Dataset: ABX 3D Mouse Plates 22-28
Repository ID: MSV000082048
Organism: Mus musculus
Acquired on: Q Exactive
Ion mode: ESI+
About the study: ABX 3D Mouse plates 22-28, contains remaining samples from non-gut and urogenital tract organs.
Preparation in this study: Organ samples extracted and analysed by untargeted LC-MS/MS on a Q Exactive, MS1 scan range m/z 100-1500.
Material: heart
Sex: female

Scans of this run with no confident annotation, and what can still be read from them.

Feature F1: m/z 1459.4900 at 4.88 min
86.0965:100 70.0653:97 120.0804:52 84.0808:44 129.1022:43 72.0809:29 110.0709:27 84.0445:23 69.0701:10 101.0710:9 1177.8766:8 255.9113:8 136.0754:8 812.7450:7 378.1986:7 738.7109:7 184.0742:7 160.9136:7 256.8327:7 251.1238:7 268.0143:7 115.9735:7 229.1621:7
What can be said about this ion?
Low-mass fragments fit 129.1022 C6H13N2O+, 120.0804 C8H10N+, 86.0965 C5H12N+, 84.0808 C5H10N+, 70.0653 C4H8N+. No confident formula. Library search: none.

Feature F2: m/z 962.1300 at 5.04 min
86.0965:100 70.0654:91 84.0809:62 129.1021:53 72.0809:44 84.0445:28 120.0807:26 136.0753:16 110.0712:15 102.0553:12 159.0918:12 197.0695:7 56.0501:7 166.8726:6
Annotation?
Low-mass fragments fit 129.1021 C6H13N2O+, 86.0965 C5H12N+, 84.0809 C5H10N+, 72.0809 C4H10N+, 70.0654 C4H8N+. No confident formula. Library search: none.

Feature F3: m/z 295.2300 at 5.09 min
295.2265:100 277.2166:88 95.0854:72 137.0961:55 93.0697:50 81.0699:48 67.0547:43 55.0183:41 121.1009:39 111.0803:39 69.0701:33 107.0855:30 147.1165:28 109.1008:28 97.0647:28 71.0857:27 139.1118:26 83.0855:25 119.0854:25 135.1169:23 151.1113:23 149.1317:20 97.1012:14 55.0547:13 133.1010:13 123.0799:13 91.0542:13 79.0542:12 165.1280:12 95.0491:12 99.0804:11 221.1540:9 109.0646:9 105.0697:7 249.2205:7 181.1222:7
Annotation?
Low-mass fragments fit 95.0854 C7H11+, 93.0697 C7H9+, 81.0699 C6H9+, 67.0547 C5H7+, 55.0183 C3H3O+. No confident formula. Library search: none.

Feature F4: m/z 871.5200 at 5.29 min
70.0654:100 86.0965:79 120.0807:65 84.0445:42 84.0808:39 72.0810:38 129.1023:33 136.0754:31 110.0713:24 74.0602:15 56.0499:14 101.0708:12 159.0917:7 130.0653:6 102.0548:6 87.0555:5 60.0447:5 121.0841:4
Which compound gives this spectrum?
Low-mass fragments fit 120.0807 C8H10N+, 86.0965 C5H12N+, 84.0808 C5H10N+, 84.0445 C4H6NO+, 70.0654 C4H8N+. No confident formula. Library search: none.

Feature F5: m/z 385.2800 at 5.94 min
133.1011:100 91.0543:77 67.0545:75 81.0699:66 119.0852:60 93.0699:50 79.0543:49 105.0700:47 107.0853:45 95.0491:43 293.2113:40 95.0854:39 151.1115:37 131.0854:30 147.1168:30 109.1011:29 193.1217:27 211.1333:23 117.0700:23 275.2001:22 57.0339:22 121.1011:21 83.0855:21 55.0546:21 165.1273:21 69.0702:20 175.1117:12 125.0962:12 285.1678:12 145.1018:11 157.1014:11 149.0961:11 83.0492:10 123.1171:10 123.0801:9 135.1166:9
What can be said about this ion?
Low-mass fragments fit 133.1011 C10H13+, 119.0852 C9H11+, 91.0543 C7H7+, 81.0699 C6H9+, 67.0545 C5H7+. Formula candidates: C19H37N4O4+ 0.61. Top candidate: [M+H]+ of C19H36N4O4. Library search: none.

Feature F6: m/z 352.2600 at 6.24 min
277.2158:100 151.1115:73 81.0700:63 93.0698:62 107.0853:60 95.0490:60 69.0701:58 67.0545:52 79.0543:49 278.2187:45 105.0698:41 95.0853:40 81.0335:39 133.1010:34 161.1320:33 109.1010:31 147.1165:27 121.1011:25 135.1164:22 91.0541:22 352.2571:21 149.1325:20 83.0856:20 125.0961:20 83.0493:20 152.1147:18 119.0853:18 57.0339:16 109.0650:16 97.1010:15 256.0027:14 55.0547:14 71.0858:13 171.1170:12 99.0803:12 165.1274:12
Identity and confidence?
Low-mass fragments fit 151.1115 C10H15O+, 107.0853 C8H11+, 95.0490 C6H7O+, 93.0698 C7H9+, 81.0700 C6H9+. No confident formula. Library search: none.

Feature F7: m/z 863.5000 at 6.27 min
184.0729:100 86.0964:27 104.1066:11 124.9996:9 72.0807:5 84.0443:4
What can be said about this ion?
Low-mass fragments fit 104.1066 C5H14NO+, 86.0964 C5H12N+, 72.0807 C4H10N+. No confident formula. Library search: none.

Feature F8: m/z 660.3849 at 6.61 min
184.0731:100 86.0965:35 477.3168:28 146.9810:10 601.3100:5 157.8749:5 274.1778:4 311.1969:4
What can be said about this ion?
Best ion formula, uncertain: C31H60NNaO10P+.

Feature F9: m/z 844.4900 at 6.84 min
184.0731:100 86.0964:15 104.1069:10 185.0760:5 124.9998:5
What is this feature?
Low-mass fragments fit 104.1069 C5H14NO+, 86.0964 C5H12N+. No confident formula. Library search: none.

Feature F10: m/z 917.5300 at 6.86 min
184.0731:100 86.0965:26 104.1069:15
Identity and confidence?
Low-mass fragments fit 104.1069 C5H14NO+, 86.0965 C5H12N+. No confident formula. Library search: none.

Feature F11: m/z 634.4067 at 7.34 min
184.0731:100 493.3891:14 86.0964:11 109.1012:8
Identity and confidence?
Mass differences fit C2H8NO4P to 493.3891. Best ion formula, uncertain: C32H61NO9P+. Likely class: Glycerophospholipids.

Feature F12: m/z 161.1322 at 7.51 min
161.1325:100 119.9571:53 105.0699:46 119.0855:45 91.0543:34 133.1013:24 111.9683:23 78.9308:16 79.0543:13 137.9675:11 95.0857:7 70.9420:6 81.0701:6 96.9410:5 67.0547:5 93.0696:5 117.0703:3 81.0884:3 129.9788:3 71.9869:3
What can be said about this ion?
Mass differences fit C2H4 to 133.1013, C3H6 to 119.0855, C4H8 to 105.0699. Composition C12H17+; not identified further.
Candidates for C12H18O [M+H-H2O]+, with the chance of each: CC1(C)C2CC=C(C3(O)CC3)C1C2: 0.10; 2-ethenyl-6-ethylidenebicyclo[2.2.2]octan-2-ol, C=CC1(O)CC2CCC1C(=CC)C2: 0.08; not listed: 0.82

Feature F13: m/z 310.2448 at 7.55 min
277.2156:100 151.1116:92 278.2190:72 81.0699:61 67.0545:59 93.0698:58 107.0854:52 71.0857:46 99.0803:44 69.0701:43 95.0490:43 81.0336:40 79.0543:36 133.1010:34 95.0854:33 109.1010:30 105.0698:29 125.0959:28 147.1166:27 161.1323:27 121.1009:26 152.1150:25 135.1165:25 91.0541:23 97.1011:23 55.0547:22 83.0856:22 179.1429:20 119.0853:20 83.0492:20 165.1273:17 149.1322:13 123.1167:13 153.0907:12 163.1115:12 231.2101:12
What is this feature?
Mass differences fit CH4O to 278.2190. A weak lead: FA 18:3;O methyl ester, C19H32O3, [M+H]+. What was isolated is the M+1 isotope of that ion.

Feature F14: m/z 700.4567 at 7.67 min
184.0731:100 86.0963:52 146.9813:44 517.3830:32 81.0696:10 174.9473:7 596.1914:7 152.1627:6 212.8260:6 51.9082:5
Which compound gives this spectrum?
Low-mass fragments fit 86.0963 C5H12N+, 81.0696 C6H9+. No confident formula. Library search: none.

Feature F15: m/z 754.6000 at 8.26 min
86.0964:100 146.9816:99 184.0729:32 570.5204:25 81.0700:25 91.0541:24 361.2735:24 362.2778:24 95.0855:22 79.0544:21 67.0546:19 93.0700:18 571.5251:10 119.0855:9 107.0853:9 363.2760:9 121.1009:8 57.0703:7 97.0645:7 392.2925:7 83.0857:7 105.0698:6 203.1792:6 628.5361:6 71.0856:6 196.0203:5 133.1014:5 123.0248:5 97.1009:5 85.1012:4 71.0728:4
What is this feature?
Low-mass fragments fit 95.0855 C7H11+, 91.0541 C7H7+, 86.0964 C5H12N+, 81.0700 C6H9+, 79.0544 C6H7+. No confident formula. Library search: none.

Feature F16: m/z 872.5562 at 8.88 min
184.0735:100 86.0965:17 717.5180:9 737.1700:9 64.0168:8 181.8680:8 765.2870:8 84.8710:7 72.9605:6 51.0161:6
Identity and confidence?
Best ion formula, uncertain: C48H84KNO8P+. This ion alone may not settle the call.
